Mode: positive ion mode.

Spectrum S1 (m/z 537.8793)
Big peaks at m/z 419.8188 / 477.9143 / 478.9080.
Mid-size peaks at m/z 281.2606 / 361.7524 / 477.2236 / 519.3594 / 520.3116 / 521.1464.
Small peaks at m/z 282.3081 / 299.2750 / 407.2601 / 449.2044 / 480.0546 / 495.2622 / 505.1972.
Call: Reads as inorganic or metal-containing ion. A better scan would help confirm this. Confidence 0.78. RT = 32.0 min

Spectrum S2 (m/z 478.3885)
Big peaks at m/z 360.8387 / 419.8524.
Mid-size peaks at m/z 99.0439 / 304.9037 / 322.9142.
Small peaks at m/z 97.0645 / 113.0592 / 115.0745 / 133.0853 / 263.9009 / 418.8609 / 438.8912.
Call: Tentative composition C29H52NO4+. A better scan would help confirm this. Some main peaks are unassigned, so the spectrum may be mixed. RT = 31.8 min

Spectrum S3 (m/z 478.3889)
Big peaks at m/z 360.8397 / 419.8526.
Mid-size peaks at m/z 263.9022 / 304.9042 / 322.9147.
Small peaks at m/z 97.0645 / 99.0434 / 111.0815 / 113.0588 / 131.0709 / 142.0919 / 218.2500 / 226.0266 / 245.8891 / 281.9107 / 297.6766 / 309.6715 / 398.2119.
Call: Tentative composition C29H52NO4+. A better scan would help confirm this. Some main peaks are unassigned, so the spectrum may be mixed. RT = 32.0 min

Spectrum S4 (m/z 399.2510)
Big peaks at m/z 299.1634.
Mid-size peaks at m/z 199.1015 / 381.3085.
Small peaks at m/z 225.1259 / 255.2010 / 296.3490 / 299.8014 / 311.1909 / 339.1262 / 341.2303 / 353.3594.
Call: Ion formula C18H40O7P+; adduct and structure open. A better scan would help confirm this. RT = 32.1 min

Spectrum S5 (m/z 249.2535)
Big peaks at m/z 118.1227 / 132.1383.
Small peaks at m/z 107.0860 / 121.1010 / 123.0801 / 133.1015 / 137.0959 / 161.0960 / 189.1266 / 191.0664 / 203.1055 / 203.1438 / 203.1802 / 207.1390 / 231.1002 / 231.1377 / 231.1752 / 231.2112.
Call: Small ions: 132.1383 C7H18NO+, 118.1227 C6H16NO+. RT = 32.0 min

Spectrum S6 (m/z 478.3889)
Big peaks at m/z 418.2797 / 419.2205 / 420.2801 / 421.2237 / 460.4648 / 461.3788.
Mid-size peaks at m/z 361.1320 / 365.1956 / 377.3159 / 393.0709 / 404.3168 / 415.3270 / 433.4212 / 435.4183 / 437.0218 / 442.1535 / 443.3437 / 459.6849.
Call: Tentative composition C29H52NO4+. RT = 32.1 min

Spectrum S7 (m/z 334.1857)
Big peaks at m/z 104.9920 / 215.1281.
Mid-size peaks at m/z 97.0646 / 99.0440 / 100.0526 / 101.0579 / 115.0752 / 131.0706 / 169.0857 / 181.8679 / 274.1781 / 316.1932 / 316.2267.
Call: Small ions: 131.0706 C6H11O3+, 115.0752 C6H11O2+, 99.0440 C5H7O2+, 97.0646 C6H9O+. RT = 31.9 min

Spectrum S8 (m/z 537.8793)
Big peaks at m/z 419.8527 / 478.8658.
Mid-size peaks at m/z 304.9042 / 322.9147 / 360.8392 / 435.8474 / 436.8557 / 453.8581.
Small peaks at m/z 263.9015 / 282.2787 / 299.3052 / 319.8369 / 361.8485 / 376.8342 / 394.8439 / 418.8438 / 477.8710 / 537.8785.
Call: Reads as inorganic or metal-containing ion. Confidence 0.80. RT = 32.0 min

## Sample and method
Acquired on: LTQ Velos ETD
Sample: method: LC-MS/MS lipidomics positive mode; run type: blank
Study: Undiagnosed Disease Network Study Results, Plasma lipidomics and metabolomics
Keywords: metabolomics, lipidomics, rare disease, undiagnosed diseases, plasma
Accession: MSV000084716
